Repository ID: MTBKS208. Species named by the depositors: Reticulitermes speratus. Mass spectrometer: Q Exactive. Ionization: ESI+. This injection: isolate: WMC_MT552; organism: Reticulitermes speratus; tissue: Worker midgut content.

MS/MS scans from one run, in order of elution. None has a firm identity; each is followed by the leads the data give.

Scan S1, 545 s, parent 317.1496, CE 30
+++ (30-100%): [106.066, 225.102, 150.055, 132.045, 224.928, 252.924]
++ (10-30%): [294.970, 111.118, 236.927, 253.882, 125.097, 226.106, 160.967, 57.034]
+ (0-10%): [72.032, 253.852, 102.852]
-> No annotation.

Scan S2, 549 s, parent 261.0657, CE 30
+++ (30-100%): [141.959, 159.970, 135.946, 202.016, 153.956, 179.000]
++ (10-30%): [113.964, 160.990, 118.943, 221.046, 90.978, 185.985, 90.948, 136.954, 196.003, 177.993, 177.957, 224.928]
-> Reads as iron adduct ion (FeC9H19NO4+).

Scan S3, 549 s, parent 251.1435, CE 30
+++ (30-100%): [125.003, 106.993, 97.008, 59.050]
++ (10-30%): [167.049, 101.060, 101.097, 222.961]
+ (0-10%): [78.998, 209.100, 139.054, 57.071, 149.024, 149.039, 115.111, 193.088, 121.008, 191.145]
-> No annotation. The spectrum may be mixed.

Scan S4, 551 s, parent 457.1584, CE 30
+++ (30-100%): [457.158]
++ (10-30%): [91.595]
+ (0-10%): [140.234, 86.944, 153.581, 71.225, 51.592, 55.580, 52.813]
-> Ion formula C21H26N2NaO8+; adduct and structure open. Another ion of the same compound would help confirm this.

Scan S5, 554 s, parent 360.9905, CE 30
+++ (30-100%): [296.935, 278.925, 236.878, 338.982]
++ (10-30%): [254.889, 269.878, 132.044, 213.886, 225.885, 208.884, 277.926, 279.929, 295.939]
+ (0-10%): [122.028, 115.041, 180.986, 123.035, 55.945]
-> Reads as inorganic or metal-containing ion.

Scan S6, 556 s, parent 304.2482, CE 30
+++ (30-100%): [111.117 [C8H15+]]
++ (10-30%): [69.071 [C5H9+]]
+ (0-10%): [112.121, 199.170 [C12H23O2+]]
-> [M+NH4]+ of C16H30O4, probably 2,2,4-Trimethyl-1,3-pentadienol diisobutyrate, CC(C)C(=O)OCC(C)(C)C(OC(=O)C(C)C)C(C)C. Class: Carboxylic acids and derivatives.
Possible structures for C16H30O4 [M+NH4]+ (probability): 2,2,4-Trimethyl-1,3-pentadienol diisobutyrate, CC(C)C(=O)OCC(C)(C)C(OC(=O)C(C)C)C(C)C 0.87 | (3-butanoyloxy-2,2,4-trimethylpentyl) butanoate, CCCC(=O)OCC(C)(C)C(OC(=O)CCC)C(C)C 0.04 | something else 0.09

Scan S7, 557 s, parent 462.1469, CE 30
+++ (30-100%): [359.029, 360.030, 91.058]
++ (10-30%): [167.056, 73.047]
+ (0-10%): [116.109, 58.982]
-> Reads as siloxane background ion.

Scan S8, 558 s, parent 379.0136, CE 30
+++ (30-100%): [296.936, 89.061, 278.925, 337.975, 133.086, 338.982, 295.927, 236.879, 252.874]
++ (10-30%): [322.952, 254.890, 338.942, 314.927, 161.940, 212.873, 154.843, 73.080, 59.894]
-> Reads as inorganic or metal-containing ion.
